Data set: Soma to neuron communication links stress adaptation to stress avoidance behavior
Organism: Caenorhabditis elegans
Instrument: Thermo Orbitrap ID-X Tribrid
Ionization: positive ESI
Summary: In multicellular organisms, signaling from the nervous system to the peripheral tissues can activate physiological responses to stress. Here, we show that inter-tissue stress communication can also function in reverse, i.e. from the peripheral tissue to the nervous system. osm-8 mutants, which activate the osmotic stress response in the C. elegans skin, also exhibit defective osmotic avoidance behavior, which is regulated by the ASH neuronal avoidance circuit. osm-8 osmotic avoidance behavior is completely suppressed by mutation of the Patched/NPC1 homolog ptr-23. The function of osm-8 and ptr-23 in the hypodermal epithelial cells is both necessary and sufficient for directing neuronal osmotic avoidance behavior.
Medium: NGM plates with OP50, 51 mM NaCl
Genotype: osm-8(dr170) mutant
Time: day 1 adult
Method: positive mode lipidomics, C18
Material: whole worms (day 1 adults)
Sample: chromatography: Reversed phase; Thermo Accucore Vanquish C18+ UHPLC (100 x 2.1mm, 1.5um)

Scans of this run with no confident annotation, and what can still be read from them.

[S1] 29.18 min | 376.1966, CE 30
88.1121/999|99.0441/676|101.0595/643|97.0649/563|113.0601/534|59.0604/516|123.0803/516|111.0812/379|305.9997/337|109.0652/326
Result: Ion formula probably C17H30NO8+. The spectrum may be mixed.
Peak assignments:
  97.0649: C6H9O+
  99.0441: C5H7O2+
  101.0595: C5H9O2+
  109.0652: C7H9O+
  111.0812: C7H11O+
  113.0601: C6H9O2+
  123.0803: C8H11O+

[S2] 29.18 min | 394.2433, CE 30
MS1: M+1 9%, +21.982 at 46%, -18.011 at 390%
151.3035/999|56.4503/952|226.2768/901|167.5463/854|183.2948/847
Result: Ion formula probably C18H36NO8+. Another ion of the same compound would help confirm this. Much of the strong signal is not assigned to this ion.

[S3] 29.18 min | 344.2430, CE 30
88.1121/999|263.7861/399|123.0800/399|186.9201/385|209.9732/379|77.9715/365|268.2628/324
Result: Ion formula probably C18H34NO5+. The spectrum may be mixed.
Peak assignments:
  88.1121: C5H14N+
  123.0800: C8H11O+

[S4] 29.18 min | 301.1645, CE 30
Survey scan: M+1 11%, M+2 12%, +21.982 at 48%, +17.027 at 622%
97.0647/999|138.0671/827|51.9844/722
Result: Ion formula probably C15H25O6+. Another ion of the same compound would help confirm this.
Peak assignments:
  97.0647: C6H9O+
  138.0671: C8H10O2+•

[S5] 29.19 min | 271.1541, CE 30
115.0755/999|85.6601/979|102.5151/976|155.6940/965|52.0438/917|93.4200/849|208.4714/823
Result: Ion formula C14H23O5+; adduct and structure open. Another ion of the same compound would help confirm this. Much of the strong signal is not assigned to this ion. The spectrum may be mixed.

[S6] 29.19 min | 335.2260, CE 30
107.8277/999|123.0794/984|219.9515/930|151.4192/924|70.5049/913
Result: Ion formula probably C16H32NO6+. What was isolated is the M+1 isotope of that ion. The spectrum may be mixed.

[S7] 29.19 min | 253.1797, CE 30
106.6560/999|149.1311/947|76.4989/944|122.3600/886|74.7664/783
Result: Ion formula probably C15H25O3+. Another ion of the same compound would help confirm this. Much of the strong signal is not assigned to this ion. The spectrum may be mixed.

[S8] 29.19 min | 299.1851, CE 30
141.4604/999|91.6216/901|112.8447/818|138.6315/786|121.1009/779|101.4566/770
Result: Ion formula probably C16H27O5+. Another ion of the same compound would help confirm this. Much of the strong signal is not assigned to this ion. The spectrum may be mixed.

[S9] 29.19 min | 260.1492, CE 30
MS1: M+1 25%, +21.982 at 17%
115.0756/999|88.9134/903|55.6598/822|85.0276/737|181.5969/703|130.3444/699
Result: Ion formula probably C12H22NO5+. Much of the strong signal is not assigned to this ion.

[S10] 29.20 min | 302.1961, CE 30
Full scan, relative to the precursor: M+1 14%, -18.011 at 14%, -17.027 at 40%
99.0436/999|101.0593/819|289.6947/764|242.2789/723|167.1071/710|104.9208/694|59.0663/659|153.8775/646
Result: Ion formula probably C15H28NO5+. Much of the strong signal is not assigned to this ion.

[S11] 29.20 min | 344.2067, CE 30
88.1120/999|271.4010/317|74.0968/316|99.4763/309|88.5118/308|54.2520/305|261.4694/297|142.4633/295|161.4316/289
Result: Ion formula probably C17H30NO6+. A better scan would help confirm this. Much of the strong signal is not assigned to this ion. The spectrum may be mixed.

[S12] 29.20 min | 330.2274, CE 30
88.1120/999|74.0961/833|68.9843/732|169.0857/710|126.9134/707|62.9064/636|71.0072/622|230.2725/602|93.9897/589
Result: Ion formula probably C17H32NO5+. Much of the strong signal is not assigned to this ion. The spectrum may be mixed.

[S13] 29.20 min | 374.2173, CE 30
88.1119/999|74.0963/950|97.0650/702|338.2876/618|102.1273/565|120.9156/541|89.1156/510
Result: Ion formula probably C18H32NO7+. A better scan would help confirm this. The spectrum may be mixed.
Peak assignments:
  74.0963: C4H12N+
  88.1119: C5H14N+
  97.0650: C6H9O+
  102.1273: C6H16N+

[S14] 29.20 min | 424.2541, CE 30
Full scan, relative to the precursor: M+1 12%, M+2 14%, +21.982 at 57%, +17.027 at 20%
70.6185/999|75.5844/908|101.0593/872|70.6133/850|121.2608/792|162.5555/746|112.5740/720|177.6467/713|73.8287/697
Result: Ion formula probably C19H38NO9+. Another ion of the same compound would help confirm this. Much of the strong signal is not assigned to this ion.

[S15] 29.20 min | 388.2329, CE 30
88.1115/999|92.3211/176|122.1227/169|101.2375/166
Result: Ion formula probably C19H34NO7+. A better scan would help confirm this. The spectrum may be mixed.
Peak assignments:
  88.1115: C5H14N+

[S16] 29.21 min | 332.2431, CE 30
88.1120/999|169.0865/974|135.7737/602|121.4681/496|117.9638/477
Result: Ion formula probably C17H34NO5+. A better scan would help confirm this. The spectrum may be mixed.
Peak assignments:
  88.1120: C5H14N+
  169.0865: C9H13O3+

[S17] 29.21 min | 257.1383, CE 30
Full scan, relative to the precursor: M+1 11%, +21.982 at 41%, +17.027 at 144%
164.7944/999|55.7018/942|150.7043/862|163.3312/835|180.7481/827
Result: Ion formula probably C13H21O5+. Another ion of the same compound would help confirm this. Much of the strong signal is not assigned to this ion.

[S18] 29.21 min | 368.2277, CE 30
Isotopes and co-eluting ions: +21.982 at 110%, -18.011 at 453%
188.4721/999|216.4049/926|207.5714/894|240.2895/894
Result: Ion formula probably C16H34NO8+. Another ion of the same compound would help confirm this. Much of the strong signal is not assigned to this ion.

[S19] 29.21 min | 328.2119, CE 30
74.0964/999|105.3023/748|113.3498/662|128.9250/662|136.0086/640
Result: Ion formula probably C17H30NO5+. Much of the strong signal is not assigned to this ion. The spectrum may be mixed.

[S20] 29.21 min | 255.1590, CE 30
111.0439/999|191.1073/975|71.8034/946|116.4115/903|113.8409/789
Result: Ion formula probably C14H23O4+. A better scan would help confirm this. Much of the strong signal is not assigned to this ion. The spectrum may be mixed.

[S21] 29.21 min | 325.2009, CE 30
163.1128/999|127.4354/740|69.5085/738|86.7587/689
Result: Ion formula C18H29O5+; adduct and structure open. A better scan would help confirm this. Much of the strong signal is not assigned to this ion. The spectrum may be mixed.

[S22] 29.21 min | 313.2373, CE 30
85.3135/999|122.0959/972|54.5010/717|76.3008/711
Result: Ion formula probably C18H33O4+. Another ion of the same compound would help confirm this. Much of the strong signal is not assigned to this ion. The spectrum may be mixed.

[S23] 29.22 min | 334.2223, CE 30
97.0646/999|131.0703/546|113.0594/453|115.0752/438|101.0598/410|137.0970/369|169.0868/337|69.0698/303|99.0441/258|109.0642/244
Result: C16H32NO6+; most likely C16H28O6 as [M+NH4]+. No structure assigned. The spectrum may be mixed.
Peak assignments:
  69.0698: C5H9+
  97.0646: C6H9O+
  99.0441: C5H7O2+
  101.0598: C5H9O2+
  109.0642: C7H9O+
  113.0594: C6H9O2+
  115.0752: C6H11O2+
  131.0703: C6H11O3+

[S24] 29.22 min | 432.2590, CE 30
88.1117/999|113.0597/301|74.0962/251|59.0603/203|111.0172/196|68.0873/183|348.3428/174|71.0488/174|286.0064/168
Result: Small ions: 113.0597 C6H9O2+, 88.1117 C5H14N+, 74.0962 C4H12N+, 71.0488 C4H7O+, 59.0603 C2H7N2+. The spectrum may be mixed.

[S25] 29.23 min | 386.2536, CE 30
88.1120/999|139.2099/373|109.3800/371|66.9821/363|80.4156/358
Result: Ion formula probably C20H36NO6+. A better scan would help confirm this. Much of the strong signal is not assigned to this ion. The spectrum may be mixed.

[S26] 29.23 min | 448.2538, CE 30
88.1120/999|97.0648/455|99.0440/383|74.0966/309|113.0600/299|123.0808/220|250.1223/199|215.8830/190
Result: Small ions: 113.0600 C6H9O2+, 99.0440 C5H7O2+, 97.0648 C6H9O+, 88.1120 C5H14N+, 74.0966 C4H12N+. The spectrum may be mixed.

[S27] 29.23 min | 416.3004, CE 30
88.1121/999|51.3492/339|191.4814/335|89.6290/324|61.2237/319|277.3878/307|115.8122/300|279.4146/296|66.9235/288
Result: Ion formula probably C22H42NO6+. A better scan would help confirm this. Much of the strong signal is not assigned to this ion. The spectrum may be mixed.

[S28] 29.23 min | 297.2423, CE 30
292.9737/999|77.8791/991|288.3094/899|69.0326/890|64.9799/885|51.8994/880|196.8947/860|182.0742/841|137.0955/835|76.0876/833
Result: Ion formula probably C18H33O3+. Much of the strong signal is not assigned to this ion. The spectrum may be mixed.

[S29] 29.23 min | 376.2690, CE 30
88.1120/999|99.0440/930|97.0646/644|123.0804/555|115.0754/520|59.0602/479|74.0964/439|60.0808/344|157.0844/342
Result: Ion formula C19H38NO6+; adduct and structure open. A better scan would help confirm this. The spectrum may be mixed.
Peak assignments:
  60.0808: C3H10N+
  74.0964: C4H12N+
  88.1120: C5H14N+
  97.0646: C6H9O+
  99.0440: C5H7O2+
  115.0754: C6H11O2+
  123.0804: C8H11O+

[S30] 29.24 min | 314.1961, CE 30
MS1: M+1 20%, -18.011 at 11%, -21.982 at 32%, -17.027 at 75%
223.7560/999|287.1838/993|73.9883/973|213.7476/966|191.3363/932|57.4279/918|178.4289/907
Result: Ion formula probably C16H28NO5+. A better scan would help confirm this. Much of the strong signal is not assigned to this ion.

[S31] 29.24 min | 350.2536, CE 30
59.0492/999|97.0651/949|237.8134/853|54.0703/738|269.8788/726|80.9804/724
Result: Ion formula probably C17H36NO6+. A better scan would help confirm this. The spectrum may be mixed.

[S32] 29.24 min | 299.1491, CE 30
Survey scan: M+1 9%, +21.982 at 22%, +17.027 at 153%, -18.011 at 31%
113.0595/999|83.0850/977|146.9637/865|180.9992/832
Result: Ion formula probably C15H23O6+. Another ion of the same compound would help confirm this.
Peak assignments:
  83.0850: C6H11+
  113.0595: C6H9O2+

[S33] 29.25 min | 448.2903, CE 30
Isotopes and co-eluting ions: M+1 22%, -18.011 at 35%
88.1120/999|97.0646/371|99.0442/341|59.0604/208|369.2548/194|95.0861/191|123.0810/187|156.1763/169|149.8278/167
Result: Ion formula probably C22H42NO8+.
Peak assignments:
  88.1120: C5H14N+
  95.0861: C7H11+
  97.0646: C6H9O+
  99.0442: C5H7O2+
  123.0810: C8H11O+

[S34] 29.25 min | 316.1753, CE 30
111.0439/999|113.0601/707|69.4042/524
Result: Ion formula C15H26NO6+; adduct and structure open. A better scan would help confirm this. The spectrum may be mixed.
Peak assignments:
  111.0439: C6H7O2+
  113.0601: C6H9O2+
